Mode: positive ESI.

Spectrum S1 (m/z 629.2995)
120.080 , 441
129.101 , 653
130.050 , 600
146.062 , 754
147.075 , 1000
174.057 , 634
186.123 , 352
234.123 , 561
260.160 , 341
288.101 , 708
Low-mass fragments fit 147.075 C5H11N2O3+, 130.050 C5H8NO3+, 120.080 C8H10N+. Often a marker: 120.080 (phenylalanine immonium); isomers are possible. It comes off at 3.6 min.

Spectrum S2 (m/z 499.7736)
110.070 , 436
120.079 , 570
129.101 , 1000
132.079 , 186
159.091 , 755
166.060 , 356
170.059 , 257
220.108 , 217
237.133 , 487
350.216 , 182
Low-mass fragments fit 159.091 C10H11N2+, 110.070 C5H8N3+. Often a marker: 159.091 (tryptophan immonium), 110.070 (histidine immonium); isomers are possible. It comes off at 3.6 min.

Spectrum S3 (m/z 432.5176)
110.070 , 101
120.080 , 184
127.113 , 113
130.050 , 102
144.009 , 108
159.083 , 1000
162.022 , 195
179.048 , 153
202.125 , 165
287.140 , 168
Low-mass fragments fit 130.050 C5H8NO3+, 120.080 C8H10N+. Often a marker: 120.080 (phenylalanine immonium); isomers are possible. It comes off at 3.6 min.

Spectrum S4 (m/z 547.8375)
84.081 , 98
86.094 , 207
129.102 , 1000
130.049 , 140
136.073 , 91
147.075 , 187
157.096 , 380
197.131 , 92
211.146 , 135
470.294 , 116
Low-mass fragments fit 147.075 C5H11N2O3+, 130.049 C5H8NO3+, 129.102 C6H13N2O+, 84.081 C5H10N+. It comes off at 3.6 min.

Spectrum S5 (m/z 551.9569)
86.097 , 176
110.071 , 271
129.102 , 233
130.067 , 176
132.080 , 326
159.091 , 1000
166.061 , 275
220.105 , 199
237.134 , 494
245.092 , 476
Low-mass fragments fit 159.091 C10H11N2+, 132.080 C9H10N+, 110.071 C5H8N3+. Often a marker: 159.091 (tryptophan immonium), 110.071 (histidine immonium); isomers are possible. It comes off at 3.6 min.

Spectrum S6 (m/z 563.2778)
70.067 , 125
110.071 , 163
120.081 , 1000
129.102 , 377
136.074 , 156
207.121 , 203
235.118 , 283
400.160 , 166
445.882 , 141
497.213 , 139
Low-mass fragments fit 129.102 C6H13N2O+, 120.081 C8H10N+, 110.071 C5H8N3+. Often a marker: 120.081 (phenylalanine immonium), 110.071 (histidine immonium); isomers are possible. It comes off at 3.6 min.

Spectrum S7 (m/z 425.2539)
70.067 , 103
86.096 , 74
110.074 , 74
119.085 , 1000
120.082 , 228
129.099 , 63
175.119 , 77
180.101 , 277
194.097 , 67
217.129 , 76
Low-mass fragments fit 119.085 C9H11+, 86.096 C5H12N+. It comes off at 3.7 min.

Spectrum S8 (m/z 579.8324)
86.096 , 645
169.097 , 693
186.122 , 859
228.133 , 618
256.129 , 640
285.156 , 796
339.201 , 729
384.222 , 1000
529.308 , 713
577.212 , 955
Low-mass fragments fit 86.096 C5H12N+. Often a marker: 86.096 (leucine or isoleucine immonium); isomers are possible. It comes off at 3.7 min.

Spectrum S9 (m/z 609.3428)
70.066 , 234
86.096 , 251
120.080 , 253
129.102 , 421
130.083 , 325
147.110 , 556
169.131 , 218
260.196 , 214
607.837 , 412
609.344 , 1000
Low-mass fragments fit 129.102 C6H13N2O+, 120.080 C8H10N+, 86.096 C5H12N+. Often a marker: 120.080 (phenylalanine immonium), 86.096 (leucine or isoleucine immonium); isomers are possible. It comes off at 3.7 min.

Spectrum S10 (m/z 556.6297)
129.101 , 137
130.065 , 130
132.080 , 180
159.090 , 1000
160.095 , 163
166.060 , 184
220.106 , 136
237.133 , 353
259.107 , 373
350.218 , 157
Low-mass fragments fit 159.090 C10H11N2+, 132.080 C9H10N+, 130.065 C9H8N+. Often a marker: 159.090 (tryptophan immonium); isomers are possible. It comes off at 3.7 min.

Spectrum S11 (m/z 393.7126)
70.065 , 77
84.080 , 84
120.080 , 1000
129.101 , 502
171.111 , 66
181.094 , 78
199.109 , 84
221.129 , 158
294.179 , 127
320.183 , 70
Low-mass fragments fit 120.080 C8H10N+, 84.080 C5H10N+, 70.065 C4H8N+. Often a marker: 120.080 (phenylalanine immonium); isomers are possible. It comes off at 3.8 min.

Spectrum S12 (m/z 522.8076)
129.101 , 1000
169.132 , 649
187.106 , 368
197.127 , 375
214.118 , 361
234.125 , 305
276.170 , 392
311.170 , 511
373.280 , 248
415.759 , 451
No annotation. It comes off at 3.9 min.

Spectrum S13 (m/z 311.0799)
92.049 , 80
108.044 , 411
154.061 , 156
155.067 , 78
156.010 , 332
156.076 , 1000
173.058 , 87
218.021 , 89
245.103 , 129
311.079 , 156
Likely Sulfadimethoxine, COc1cc(NS(=O)(=O)c2ccc(N)cc2)nc(OC)n1 (C12H14N4O4S, [M+H]+). Class: Benzene and substituted derivatives. Confidence 0.78. It comes off at 3.9 min.
Structure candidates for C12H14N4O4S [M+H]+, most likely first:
- Sulfadimethoxine, COc1cc(NS(=O)(=O)c2ccc(N)cc2)nc(OC)n1: 78%
- sulphamoprine, COc1cc(OC)nc(NS(=O)(=O)c2ccc(N)cc2)n1: 9%
- Sulfadoxine, COc1ncnc(NS(=O)(=O)c2ccc(N)cc2)c1OC: 5%
- none of these: 8%
Peak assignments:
- 92.049 C6H6N+ from *c1ccc(N)cc1
- 108.044 C6H6NO+
- 154.061 C6H8N3O2+ from *Nc1cc(OC)nc(OC)n1
- 156.076 C6H10N3O2+ from *Nc1cc(OC)nc(OC)n1
- 218.021 C6H8N3O4S+ from *S(=O)(=O)Nc1cc(OC)nc(OC)n1
- 245.103 C12H13N4O2+ loss of H2O2S
- 311.079 C12H15N4O4S+ (precursor)

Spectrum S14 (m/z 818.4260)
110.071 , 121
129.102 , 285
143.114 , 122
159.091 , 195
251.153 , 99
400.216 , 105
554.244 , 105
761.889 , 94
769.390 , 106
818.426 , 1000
Low-mass fragments fit 159.091 C10H11N2+, 110.071 C5H8N3+. Often a marker: 159.091 (tryptophan immonium), 110.071 (histidine immonium); isomers are possible. It comes off at 3.9 min.

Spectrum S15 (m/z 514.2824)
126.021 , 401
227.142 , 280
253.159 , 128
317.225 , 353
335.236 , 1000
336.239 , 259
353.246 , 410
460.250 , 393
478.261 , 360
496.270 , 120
Likely 7-oxo-taurodeoxycholate, CC(CCC(=O)NCCS(=O)(=O)O)C1CCC2C3C(=O)CC4CC(O)CCC4(C)C3CC(O)C12C (C26H43NO7S, [M+H]+). Class: Steroids and steroid derivatives. Confidence 0.70. It comes off at 4.1 min.
Structure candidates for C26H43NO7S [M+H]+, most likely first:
- 7-oxo-taurodeoxycholate, CC(CCC(=O)NCCS(=O)(=O)O)C1CCC2C3C(=O)CC4CC(O)CCC4(C)C3CC(O)C12C: 70%
- none of these: 30%
Peak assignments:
- 126.021 C2H8NO3S+
- 227.142 C16H19O+
- 253.159 C18H21O+
- 317.225 C24H29+ loss of C2H15NO7S
- 335.236 C24H31O+ loss of C2H13NO6S
- 353.246 C24H33O2+ loss of C2H11NO5S
- 460.250 C26H38NO4S+ loss of 3 H2O
- 478.261 C26H40NO5S+ loss of 2 H2O
- 496.270 C26H42NO6S+ loss of H2O

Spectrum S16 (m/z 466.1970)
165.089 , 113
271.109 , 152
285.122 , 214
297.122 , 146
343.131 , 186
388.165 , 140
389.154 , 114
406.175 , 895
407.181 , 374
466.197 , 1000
Ion C25H28N3O6+, likely [M+H]+ of C25H27N3O6; structure open. Class: Tetrapyrroles and derivatives. Confidence 0.72. It comes off at 4.7 min.
Structure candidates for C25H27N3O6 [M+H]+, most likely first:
- C=CC1=C(C)C(=Cc2[nH]c(C=C3NC(=O)C(C)=C3CCC(=O)O)c(CCC(=O)O)c2C)NC1=O: 30%
- Uroerythrin, C=CC1=C(C)C(=O)N=C1C=c1[nH]c(=Cc2[nH]c(O)c(C)c2CCC(=O)O)c(CCC(=O)O)c1C: 30%
- none of these: 40%
Peak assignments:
- 165.089 C8H11N3O+•
- 271.109 C18H13N3+•
- 285.122 C16H17N2O3+ loss of C9H11NO3
- 297.122 C17H17N2O3+ loss of C8H11NO3
- 343.131 C23H19O3+ loss of C2H9N3O3
- 388.165 C23H22N3O3+ loss of C2H6O3
- 406.175 C23H24N3O4+ loss of C2H4O2
- 466.197 C25H28N3O6+ (precursor)

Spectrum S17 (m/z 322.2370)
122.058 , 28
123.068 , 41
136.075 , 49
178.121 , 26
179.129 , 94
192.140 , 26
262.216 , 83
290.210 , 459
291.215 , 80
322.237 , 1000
[M+H]+ of C19H31NO3; a weak lead is methyl 12-(5-hydroxy-6-methyl-2-pyridinyl)dodecanoate, COC(=O)CCCCCCCCCCCc1ccc(O)c(C)n1 or something close to it. Confidence 0.50. It comes off at 4.8 min.
Structure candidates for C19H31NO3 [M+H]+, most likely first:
- methyl 12-(5-hydroxy-6-methyl-2-pyridinyl)dodecanoate, COC(=O)CCCCCCCCCCCc1ccc(O)c(C)n1: 27%
- none of these: 73%
Peak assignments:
- 136.075 C8H10NO+ loss of C11H22O2
- 178.121 C11H16NO+ loss of C8H16O2
- 179.129 C11H17NO+•
- 262.216 C17H28NO+ loss of C2H4O2
- 290.210 C18H28NO2+ loss of CH4O
- 322.237 C19H32NO3+ (precursor)

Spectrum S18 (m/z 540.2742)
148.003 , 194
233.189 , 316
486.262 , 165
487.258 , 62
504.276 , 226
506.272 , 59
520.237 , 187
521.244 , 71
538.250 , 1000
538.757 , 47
Tentative composition C26H42N3O7S+. This scan alone may not settle the call. It comes off at 4.8 min.

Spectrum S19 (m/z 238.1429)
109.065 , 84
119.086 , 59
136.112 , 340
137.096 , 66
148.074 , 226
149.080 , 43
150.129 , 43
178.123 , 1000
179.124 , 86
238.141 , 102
Ion C13H20NO3+, likely [M+H]+ of C13H19NO3; structure open. Confidence 0.86. It comes off at 5.0 min.
Peak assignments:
- 109.065 C7H9O+ loss of C6H11NO2
- 119.086 C9H11+ loss of C4H9NO3
- 136.112 C9H14N+ loss of C4H6O3
- 137.096 C9H13O+ loss of C4H7NO2
- 178.123 C11H16NO+ loss of C2H4O2
- 238.141 C13H20NO3+ (precursor)

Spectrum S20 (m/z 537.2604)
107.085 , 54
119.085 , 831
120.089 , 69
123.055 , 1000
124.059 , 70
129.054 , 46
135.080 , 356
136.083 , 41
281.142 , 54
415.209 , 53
Low-mass fragments fit 135.080 C9H11O+, 119.085 C9H11+, 107.085 C8H11+. It comes off at 5.8 min.

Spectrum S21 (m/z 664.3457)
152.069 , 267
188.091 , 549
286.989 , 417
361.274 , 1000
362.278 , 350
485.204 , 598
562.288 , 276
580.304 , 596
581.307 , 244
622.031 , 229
Ion C31H55NO12P+, likely [M+H]+ of C31H54NO12P; structure open. Confidence 0.78. It comes off at 6.1 min.
Structure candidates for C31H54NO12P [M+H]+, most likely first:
- CCCCCC=CCC=CCC=CCC=CCCCC(=O)OC(CO)COP(=O)(O)OCCNCC1(O)OCC(O)C(O)C1O (in silico): 13%
- CCCCCC=CCC=CCC=CCC=CCCCC(=O)OCC(O)COP(=O)(O)OCCNCC1(O)OCC(O)C(O)C1O (in silico): 6%
- none of these: 81%
Peak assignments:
- 152.069 C8H10NO2+
- 188.091 C8H14NO4+
- 361.274 C23H37O3+
- 580.304 C30H47NO8P+ loss of CH8O4

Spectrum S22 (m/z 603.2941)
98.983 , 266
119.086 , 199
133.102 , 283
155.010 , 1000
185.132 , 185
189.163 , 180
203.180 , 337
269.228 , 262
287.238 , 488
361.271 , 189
Tentative composition C29H48O11P+. Confidence 0.73. It comes off at 6.1 min.
Peak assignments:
- 98.983 H4O4P+
- 119.086 C9H11+
- 133.102 C10H13+
- 155.010 C3H8O5P+
- 185.132 C14H17+
- 189.163 C14H21+
- 287.238 C20H31O+
- 361.271 C23H37O3+

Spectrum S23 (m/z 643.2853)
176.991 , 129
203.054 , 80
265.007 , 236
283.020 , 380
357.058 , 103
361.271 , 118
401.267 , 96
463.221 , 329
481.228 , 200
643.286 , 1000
A weak lead: LPI 20:4, C29H49O12P, [M+Na]+. Confidence 0.57. It comes off at 6.2 min.
Peak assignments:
- 176.991 C3H7NaO5P+
- 203.054 C8H11O6+
- 265.007 C6H11NaO8P+
- 357.058 C11H18O11P+
- 463.221 C23H37NaO6P+ loss of C6H12O6
- 643.286 C29H49NaO12P+ (precursor)

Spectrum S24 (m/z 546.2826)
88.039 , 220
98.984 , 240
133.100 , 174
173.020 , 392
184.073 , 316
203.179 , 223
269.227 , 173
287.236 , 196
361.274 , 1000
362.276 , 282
A weak lead: LPS 20:4, C26H44NO9P, [M+H]+. Confidence 0.58. It comes off at 6.2 min.
Peak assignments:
- 88.039 C3H6NO2+
- 98.984 H4O4P+
- 133.100 C10H13+
- 173.020 C3H10O6P+
- 184.073 C5H15NO4P+
- 203.179 C15H23+
- 269.227 C20H29+
- 287.236 C20H31O+
- 361.274 C23H37O3+ loss of C3H8NO6P

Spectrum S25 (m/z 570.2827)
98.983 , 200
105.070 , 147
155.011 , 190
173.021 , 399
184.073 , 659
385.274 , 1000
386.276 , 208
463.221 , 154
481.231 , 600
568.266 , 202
Probably LPS 22:6, C28H44NO9P, as [M+H]+. Confidence 0.80. It comes off at 6.2 min.
Peak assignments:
- 98.983 H4O4P+
- 105.070 C8H9+
- 173.021 C3H10O6P+
- 184.073 C5H15NO4P+
- 385.274 C25H37O3+ loss of C3H8NO6P
- 463.221 C25H36O6P+ loss of C3H9NO3
- 481.231 C25H38O7P+ loss of C3H7NO2

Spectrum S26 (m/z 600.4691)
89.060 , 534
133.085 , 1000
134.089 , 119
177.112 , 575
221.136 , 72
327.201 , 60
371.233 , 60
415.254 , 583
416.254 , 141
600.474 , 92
[M+NH4]+ of C30H62O10; probably Polidocanol, CCCCCCCCCCCCOCCOCCOCCOCCOCCOCCOCCOCCOCCO or a near isomer. Class: Organooxygen compounds. Confidence 0.73. It comes off at 7.2 min.
Structure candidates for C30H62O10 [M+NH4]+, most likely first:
- Polidocanol, CCCCCCCCCCCCOCCOCCOCCOCCOCCOCCOCCOCCOCCO: 73%
- none of these: 27%
Peak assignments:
- 89.060 C4H9O2+
- 133.085 C6H13O3+
- 177.112 C8H17O4+
- 327.201 C14H31O8+
- 415.254 C18H39O10+ loss of C12H27N

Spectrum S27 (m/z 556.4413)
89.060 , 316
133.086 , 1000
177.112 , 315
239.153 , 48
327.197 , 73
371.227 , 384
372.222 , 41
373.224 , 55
[M+NH4]+ of C28H58O9; probably Octaethylene glycol monododecyl ether, CCCCCCCCCCCCOCCOCCOCCOCCOCCOCCOCCOCCO or a near isomer. Class: Organooxygen compounds. Confidence 0.74. It comes off at 7.2 min.
Structure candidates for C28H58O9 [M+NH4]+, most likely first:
- Octaethylene glycol monododecyl ether, CCCCCCCCCCCCOCCOCCOCCOCCOCCOCCOCCOCCO: 74%
- none of these: 26%
Peak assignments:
- 89.060 C4H9O2+
- 133.086 C6H13O3+
- 177.112 C8H17O4+
- 371.227 C16H35O9+ loss of C12H27N
- 372.222 C15H34NO9+ loss of C13H28

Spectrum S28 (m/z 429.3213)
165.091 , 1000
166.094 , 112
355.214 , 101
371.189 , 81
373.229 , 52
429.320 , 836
Tentative composition C24H45O6+. This scan alone may not settle the call. Confidence 0.70. It comes off at 7.4 min.
Peak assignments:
- 165.091 C10H13O2+
- 429.320 C24H45O6+ (precursor)

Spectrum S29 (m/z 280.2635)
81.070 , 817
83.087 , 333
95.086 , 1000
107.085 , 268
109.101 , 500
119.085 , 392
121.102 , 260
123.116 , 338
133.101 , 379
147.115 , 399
The ion is C18H34NO+. Class: Fatty Acyls. Confidence 1.00. It comes off at 7.5 min.
Peak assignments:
- 81.070 C6H9+ loss of C12H25NO
- 107.085 C8H11+ loss of C10H23NO
- 109.101 C8H13+ loss of C10H21NO
- 119.085 C9H11+ loss of C9H23NO
- 123.116 C9H15+ loss of C9H19NO
- 133.101 C10H13+ loss of C8H21NO

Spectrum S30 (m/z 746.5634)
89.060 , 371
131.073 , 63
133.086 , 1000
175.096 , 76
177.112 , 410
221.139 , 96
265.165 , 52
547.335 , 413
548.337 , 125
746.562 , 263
Tentative composition C37H80NO13+. Class: Organooxygen compounds. Confidence 0.66. It comes off at 7.5 min.
Structure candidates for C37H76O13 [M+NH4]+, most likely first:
- CCCCCCCCCCCCCOCCOCCOCCOCCOCCOCCOCCOCCOCCOCCOCCOCCO: 16%
- CCCCCCCCCCCC(C)OCCOCCOCCOCCOCCOCCOCCOCCOCCOCCOCCOCCO (in silico): 6%
- none of these: 78%
Peak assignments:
- 89.060 C4H9O2+
- 133.086 C6H13O3+
- 175.096 C8H15O4+
- 177.112 C8H17O4+
- 221.139 C10H21O5+
- 265.165 C12H25O6+
- 746.562 C37H80NO13+ (precursor)

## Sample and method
Organism: Mus musculus
Instrument: impact
Preparation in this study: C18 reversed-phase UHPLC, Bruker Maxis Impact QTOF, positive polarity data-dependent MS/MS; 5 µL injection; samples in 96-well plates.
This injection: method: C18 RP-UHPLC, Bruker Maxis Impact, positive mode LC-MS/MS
